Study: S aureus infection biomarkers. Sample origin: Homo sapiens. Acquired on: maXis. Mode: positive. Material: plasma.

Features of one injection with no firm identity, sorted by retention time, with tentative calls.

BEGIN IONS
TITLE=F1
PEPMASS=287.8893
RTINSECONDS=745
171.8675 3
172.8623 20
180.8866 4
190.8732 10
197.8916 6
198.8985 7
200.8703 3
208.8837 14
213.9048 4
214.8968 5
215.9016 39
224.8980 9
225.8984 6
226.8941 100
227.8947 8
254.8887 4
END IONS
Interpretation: Reads as inorganic or metal-containing ion.

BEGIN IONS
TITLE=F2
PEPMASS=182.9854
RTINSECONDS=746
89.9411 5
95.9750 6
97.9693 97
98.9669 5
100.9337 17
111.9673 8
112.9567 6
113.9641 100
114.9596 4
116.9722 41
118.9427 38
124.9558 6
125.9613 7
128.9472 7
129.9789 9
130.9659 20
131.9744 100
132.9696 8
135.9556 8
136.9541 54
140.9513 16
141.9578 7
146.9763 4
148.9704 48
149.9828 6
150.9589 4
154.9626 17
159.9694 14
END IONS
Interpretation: Reads as inorganic or metal-containing ion.

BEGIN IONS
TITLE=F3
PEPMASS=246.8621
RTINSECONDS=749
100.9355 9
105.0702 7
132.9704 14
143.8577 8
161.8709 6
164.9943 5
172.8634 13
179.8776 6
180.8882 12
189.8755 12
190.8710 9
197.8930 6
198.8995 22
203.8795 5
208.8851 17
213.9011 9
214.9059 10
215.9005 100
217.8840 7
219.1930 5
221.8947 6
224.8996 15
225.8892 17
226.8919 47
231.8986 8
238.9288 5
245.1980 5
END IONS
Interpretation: Reads as inorganic or metal-containing ion. A better scan would help confirm this.
